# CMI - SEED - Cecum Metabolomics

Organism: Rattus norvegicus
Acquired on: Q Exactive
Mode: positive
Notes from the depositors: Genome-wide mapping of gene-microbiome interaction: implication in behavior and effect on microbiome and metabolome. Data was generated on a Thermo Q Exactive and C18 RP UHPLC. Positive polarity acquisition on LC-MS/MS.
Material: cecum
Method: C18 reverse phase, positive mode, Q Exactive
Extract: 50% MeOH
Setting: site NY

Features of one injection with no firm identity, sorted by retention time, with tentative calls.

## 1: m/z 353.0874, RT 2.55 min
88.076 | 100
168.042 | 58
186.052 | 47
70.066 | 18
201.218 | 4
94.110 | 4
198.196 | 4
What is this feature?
Reads as metal adduct ion.

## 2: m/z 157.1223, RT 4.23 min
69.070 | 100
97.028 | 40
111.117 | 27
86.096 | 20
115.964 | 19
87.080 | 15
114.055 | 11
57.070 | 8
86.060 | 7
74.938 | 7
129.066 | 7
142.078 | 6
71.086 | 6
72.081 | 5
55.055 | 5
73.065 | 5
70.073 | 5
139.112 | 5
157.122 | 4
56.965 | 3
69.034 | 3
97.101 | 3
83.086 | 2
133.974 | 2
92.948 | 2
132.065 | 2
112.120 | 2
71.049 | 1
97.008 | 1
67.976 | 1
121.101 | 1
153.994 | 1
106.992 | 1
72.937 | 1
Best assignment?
Neutral losses: CH2O2 to 111.117. By mass alone: 111.117 C8H15+, 87.080 C5H11O+, 86.096 C5H12N+, 86.060 C4H8NO+, 73.065 C4H9O+, 71.086 C5H11+, 69.070 C5H9+, 57.070 C4H9+, 55.055 C4H7+. Commonly read as 86.096 (leucine or isoleucine immonium), though other structures fit. No formula scored well. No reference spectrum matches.

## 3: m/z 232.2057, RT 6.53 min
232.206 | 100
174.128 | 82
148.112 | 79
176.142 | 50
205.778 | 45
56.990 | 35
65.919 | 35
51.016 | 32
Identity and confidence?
Tentative composition C16H26N+.

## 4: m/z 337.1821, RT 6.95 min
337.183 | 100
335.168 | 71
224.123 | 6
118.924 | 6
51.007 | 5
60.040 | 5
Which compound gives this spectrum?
Candidate ion formulas, none certain: C19H29O3S+ (74% of fragment height). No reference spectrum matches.

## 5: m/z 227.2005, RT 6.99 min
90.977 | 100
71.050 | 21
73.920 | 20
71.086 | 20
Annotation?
Composition C14H27O2+; not identified further. This scan alone may not settle the call.

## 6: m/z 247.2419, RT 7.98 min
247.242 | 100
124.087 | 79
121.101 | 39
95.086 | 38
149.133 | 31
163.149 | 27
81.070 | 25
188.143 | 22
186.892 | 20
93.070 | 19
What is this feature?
Composition C18H31+; not identified further. This scan alone may not settle the call.
Peak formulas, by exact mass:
  247.242 = precursor
  163.149 = C12H19+
  149.133 = C11H17+
  121.101 = C9H13+
  95.086 = C7H11+
  93.070 = C7H9+
  81.070 = C6H9+
Structure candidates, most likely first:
  octadeca-7,9,12-trien-6-ol, CCCCCC=CCC=CC=CC(O)CCCCC as [M+H-H2O]+, p=0.13
  octadeca-9,12,15-trien-8-ol, CCC=CCC=CCC=CC(O)CCCCCCC as [M+H-H2O]+, p=0.06
  octadeca-3,6,9,12-tetraene, CCC=CCC=CCC=CCC=CCCCCC as [M+H]+, p=0.05
  other, p=0.76
